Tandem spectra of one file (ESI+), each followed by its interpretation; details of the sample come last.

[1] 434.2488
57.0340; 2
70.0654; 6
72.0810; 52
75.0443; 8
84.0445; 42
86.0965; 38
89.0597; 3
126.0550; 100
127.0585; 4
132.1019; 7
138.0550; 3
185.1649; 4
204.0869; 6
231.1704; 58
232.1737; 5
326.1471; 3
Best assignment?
Likely formula C19H35N3O8 ([M+H]+, ion C19H36N3O8+). (p = 0.88). RT 180 s.
Assigned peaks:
- 231.1704 C11H23N2O3+
- 204.0869 C8H14NO5+
- 185.1649 C10H21N2O+
- 132.1019 C6H14NO2+
- 126.0550 C6H8NO2+
- 86.0965 C5H12N+
- 84.0445 C4H6NO+
- 75.0443 C3H7O2+
- 72.0810 C4H10N+
- 70.0654 C4H8N+

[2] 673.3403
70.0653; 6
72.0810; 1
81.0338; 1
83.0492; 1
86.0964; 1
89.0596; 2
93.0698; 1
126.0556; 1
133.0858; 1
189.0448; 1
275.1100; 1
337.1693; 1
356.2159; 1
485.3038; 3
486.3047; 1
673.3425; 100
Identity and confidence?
Fragments with one fitting formula: 126.0556 C6H8NO2+, 93.0698 C7H9+, 89.0596 C4H9O2+, 86.0964 C5H12N+, 83.0492 C5H7O+, 81.0338 C5H5O+, 72.0810 C4H10N+, 70.0653 C4H8N+. Often a marker: 89.0596 (polyethylene glycol unit), 70.0653 (proline immonium); isomers are possible. No confident formula. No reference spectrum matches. RT 186 s.

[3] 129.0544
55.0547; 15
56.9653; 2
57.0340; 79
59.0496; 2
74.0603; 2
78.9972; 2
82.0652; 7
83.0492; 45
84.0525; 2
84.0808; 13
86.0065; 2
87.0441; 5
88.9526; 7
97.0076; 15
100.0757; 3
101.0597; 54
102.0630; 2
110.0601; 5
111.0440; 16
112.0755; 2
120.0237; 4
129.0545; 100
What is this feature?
Neutral losses: H2O to 111.0440, CO to 101.0597, CH2O2 to 83.0492, C2H2O3 to 55.0547. Fragments with one fitting formula: 111.0440 C6H7O2+, 101.0597 C5H9O2+, 87.0441 C4H7O2+, 83.0492 C5H7O+, 57.0340 C3H5O+, 55.0547 C4H7+. No confident formula. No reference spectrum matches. RT 180 s.

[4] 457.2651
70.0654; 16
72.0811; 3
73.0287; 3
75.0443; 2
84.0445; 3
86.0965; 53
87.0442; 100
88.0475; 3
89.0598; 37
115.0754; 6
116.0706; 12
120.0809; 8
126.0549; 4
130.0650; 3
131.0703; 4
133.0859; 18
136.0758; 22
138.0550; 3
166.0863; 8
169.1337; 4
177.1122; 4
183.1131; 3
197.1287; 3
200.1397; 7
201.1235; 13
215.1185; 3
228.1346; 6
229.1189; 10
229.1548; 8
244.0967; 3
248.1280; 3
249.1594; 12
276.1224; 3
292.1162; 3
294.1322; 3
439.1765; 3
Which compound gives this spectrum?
Ion formula probably C21H37N4O7+. (p = 0.81). RT 184 s.
Assigned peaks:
- 249.1594 C14H21N2O2+
- 229.1548 C11H21N2O3+
- 229.1189 C10H17N2O4+
- 228.1346 C10H18N3O3+
- 201.1235 C9H17N2O3+
- 200.1397 C9H18N3O2+
- 166.0863 C9H12NO2+
- 136.0758 C8H10NO+
- 126.0549 C6H8NO2+
- 120.0809 C8H10N+
- 116.0706 C5H10NO2+
- 115.0754 C6H11O2+
- 89.0598 C4H9O2+
- 87.0442 C4H7O2+
- 86.0965 C5H12N+
- 70.0654 C4H8N+

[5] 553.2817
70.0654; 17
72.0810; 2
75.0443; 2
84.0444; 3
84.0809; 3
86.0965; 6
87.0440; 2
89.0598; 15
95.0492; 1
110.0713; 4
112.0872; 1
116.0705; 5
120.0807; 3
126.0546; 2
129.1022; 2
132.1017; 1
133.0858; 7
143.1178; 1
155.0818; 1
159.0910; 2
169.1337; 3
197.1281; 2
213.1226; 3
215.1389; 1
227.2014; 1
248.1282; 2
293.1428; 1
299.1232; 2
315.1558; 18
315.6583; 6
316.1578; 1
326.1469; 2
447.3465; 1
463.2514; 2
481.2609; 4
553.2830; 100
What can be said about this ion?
Fragments with one fitting formula: 169.1337 C9H17N2O+, 159.0910 C10H11N2+, 129.1022 C6H13N2O+, 120.0807 C8H10N+, 116.0705 C5H10NO2+, 110.0713 C5H8N3+, 89.0598 C4H9O2+, 87.0440 C4H7O2+, 86.0965 C5H12N+, 84.0809 C5H10N+, 84.0444 C4H6NO+, 75.0443 C3H7O2+, 72.0810 C4H10N+, 70.0654 C4H8N+. Often a marker: 120.0807 (phenylalanine immonium), 110.0713 (histidine immonium), 89.0598 (polyethylene glycol unit); isomers are possible. No confident formula. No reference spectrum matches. RT 180 s.

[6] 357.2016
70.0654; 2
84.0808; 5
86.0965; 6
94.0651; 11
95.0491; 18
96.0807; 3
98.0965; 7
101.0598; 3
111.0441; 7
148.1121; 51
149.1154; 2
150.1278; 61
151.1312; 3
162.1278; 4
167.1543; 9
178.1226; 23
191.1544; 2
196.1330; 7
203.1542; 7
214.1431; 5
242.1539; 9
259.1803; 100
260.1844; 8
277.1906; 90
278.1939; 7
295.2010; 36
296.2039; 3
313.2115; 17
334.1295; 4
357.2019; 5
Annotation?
Ion formula probably C17H29N2O6+. (p = 0.59). RT 180 s.
Assigned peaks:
- 357.2019 C17H29N2O6+ precursor
- 313.2115 C16H29N2O4+ (loss of CO2)
- 295.2010 C16H27N2O3+ (loss of CH2O3)
- 277.1906 C16H25N2O2+ (loss of CH4O4)
- 259.1803 C16H23N2O+ (loss of CH6O5)
- 242.1539 C16H20NO+
- 214.1431 C11H20NO3+
- 203.1542 C13H19N2+
- 196.1330 C11H18NO2+
- 178.1226 C11H16NO+
- 167.1543 C10H19N2+
- 150.1278 C10H16N+
- 148.1121 C10H14N+
- 111.0441 C6H7O2+
- 98.0965 C6H12N+
- 95.0491 C6H7O+
- 94.0651 C6H8N+
- 86.0965 C5H12N+
- 84.0808 C5H10N+

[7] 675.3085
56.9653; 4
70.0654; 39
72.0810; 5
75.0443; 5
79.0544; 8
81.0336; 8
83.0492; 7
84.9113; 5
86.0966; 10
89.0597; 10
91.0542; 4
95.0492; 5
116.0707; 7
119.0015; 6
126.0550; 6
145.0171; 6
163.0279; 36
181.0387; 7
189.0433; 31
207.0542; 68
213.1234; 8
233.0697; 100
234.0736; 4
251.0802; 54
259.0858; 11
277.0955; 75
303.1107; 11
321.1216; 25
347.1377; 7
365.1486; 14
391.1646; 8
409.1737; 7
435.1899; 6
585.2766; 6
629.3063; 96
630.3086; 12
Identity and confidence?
Fragments with one fitting formula: 126.0550 C6H8NO2+, 116.0707 C5H10NO2+, 95.0492 C6H7O+, 89.0597 C4H9O2+, 86.0966 C5H12N+, 83.0492 C5H7O+, 81.0336 C5H5O+, 79.0544 C6H7+, 75.0443 C3H7O2+, 70.0654 C4H8N+. Often a marker: 70.0654 (proline immonium); isomers are possible. No confident formula. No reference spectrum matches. RT 182 s.

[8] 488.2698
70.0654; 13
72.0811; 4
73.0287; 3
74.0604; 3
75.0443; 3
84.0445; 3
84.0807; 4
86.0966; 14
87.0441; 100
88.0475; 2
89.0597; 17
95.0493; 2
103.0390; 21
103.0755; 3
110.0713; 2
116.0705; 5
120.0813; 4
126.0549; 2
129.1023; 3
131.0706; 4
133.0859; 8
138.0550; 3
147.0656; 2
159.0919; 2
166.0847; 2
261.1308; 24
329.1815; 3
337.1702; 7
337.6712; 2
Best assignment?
Likely formula C20H38O12 ([M+NH4]+, ion C20H42NO12+). Likely class: Carboxylic acids and derivatives. This scan alone may not settle the call. (p = 0.91). RT 185 s.
Chance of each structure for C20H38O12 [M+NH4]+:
- CC(=O)OCCOCCOCCOCCOCCOCCOCCOCCOCC(=O)O (21%)
- COC(=O)CCOCCOCCOCCOCCOCCOCCOCCOCC(=O)O (11%)
- O=CCOCCOCCOCCOCCOCCOCCOCCOCCOCC(=O)O (in silico) (4%)
- not listed (64%)
Assigned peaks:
- 103.0390 C4H7O3+
- 89.0597 C4H9O2+
- 87.0441 C4H7O2+

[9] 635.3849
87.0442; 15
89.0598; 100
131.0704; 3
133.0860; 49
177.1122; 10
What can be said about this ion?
Likely HO-PEG14-OH, OCCOCCOCCOCCOCCOCCOCCOCCOCCOCCOCCOCCOCCOCCO (C28H58O15, [M+H]+). (p = 0.83). RT 186 s.
Chance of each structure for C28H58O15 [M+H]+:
- HO-PEG14-OH, OCCOCCOCCOCCOCCOCCOCCOCCOCCOCCOCCOCCOCCOCCO (83%)
- not listed (17%)
Assigned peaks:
- 177.1122 C8H17O4+ from *CCOCCOCCOCCO
- 89.0598 C4H9O2+ from *CCOCCO
- 87.0442 C4H7O2+

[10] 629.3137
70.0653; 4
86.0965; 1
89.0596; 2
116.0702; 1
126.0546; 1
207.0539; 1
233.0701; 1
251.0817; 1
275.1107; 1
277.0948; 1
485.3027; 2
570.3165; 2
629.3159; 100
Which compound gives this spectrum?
Fragments with one fitting formula: 116.0702 C5H10NO2+, 89.0596 C4H9O2+, 86.0965 C5H12N+, 70.0653 C4H8N+. Often a marker: 89.0596 (polyethylene glycol unit), 86.0965 (leucine or isoleucine immonium), 70.0653 (proline immonium); isomers are possible. No confident formula. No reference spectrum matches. RT 181 s.

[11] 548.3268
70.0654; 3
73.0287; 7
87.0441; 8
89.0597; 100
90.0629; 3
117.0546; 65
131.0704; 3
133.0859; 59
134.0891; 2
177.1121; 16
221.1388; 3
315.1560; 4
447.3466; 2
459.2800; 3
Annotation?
Likely COC(=O)COCCOCCOCCOCCOCCOCCOCCOCCOCCOCCO (C23H46O13, [M+NH4]+). Likely class: Carboxylic acids and derivatives. (p = 0.72). RT 180 s.
Chance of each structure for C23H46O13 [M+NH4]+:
- COC(=O)COCCOCCOCCOCCOCCOCCOCCOCCOCCOCCO (72%)
- O=C(O)CCOCCOCCOCCOCCOCCOCCOCCOCCOCCOCCO (4%)
- not listed (24%)
Assigned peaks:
- 177.1121 C8H17O4+ from *CCOCCOCCOCCO
- 117.0546 C5H9O3+
- 89.0597 C4H9O2+ from *CCOCCO
- 87.0441 C4H7O2+
- 73.0287 C3H5O2+

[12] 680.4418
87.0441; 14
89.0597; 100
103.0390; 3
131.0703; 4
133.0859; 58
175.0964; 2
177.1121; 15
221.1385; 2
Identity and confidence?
Likely formula C30H62O15 ([M+NH4]+, ion C30H66NO15+). (p = 0.87). RT 186 s.
Chance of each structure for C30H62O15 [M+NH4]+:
- CCOCCOCCOCCOCCOCCOCCOCCOCCOCCOCCOCCOCCOCCOCCO (43%)
- OCCOCCOCCOCCOCCOCCOCCCCOCCOCCOCCOCCOCCOCCOCCO (17%)
- not listed (40%)
Assigned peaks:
- 177.1121 C8H17O4+
- 131.0703 C6H11O3+
- 89.0597 C4H9O2+
- 87.0441 C4H7O2+

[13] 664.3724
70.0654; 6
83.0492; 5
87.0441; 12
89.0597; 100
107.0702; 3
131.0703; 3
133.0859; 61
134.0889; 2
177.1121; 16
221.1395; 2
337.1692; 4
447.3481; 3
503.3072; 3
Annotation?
Likely formula C28H54O16 ([M+NH4]+, ion C28H58NO16+). Likely class: Carboxylic acids and derivatives. This scan alone may not settle the call. (p = 0.85). RT 185 s.
Chance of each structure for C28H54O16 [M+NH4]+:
- COC(=O)CCOCCOCCOCCOCCOCCOCCOCCOCCOCCOCCOCCOCC(=O)O (19%)
- CC(=O)OCCOCCOCCOCCOCCOCCOCCOCCOCCOCCOCCOCCOCC(=O)O (9%)
- COC(=O)COCCOCCOCCOCCOCCOCCOCCOCCOCCOCCOCCOCC(=O)OC (7%)
- not listed (65%)
Assigned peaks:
- 177.1121 C8H17O4+
- 89.0597 C4H9O2+
- 87.0441 C4H7O2+
- 83.0492 C5H7O+

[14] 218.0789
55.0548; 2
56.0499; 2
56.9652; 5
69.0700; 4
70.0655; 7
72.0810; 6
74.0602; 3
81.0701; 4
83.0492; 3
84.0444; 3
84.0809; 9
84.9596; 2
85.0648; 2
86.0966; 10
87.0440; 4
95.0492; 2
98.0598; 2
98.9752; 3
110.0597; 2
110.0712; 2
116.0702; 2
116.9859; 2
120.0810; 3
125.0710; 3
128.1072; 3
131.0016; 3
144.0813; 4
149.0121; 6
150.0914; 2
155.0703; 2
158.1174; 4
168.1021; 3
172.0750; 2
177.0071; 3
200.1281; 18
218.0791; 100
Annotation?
Composition C10H13NNaO3+; not identified further. Another ion of the same compound would help confirm this. RT 187 s.

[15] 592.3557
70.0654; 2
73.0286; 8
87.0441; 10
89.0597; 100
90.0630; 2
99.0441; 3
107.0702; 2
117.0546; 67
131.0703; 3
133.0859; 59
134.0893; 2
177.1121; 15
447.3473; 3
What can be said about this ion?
Likely COC(=O)COCCOCCOCCOCCOCCOCCOCCOCCOCCOCCOCCO (C25H50O14, [M+NH4]+). Likely class: Carboxylic acids and derivatives. (p = 0.72). RT 184 s.
Chance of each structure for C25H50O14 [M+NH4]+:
- COC(=O)COCCOCCOCCOCCOCCOCCOCCOCCOCCOCCOCCO (72%)
- not listed (28%)
Assigned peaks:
- 177.1121 C8H17O4+ from *CCOCCOCCOCCO
- 117.0546 C5H9O3+
- 89.0597 C4H9O2+ from *CCOCCO
- 87.0441 C4H7O2+
- 73.0286 C3H5O2+

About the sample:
Sample origin: Homo sapiens
Mass spectrometer: Q Exactive
Study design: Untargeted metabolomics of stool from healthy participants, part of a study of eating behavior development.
Sample metadata: material: stool; clinical group: healthy; extract: ethanol-water (9:1); method: C18 RP-UHPLC, Q Exactive, positive mode
Dataset: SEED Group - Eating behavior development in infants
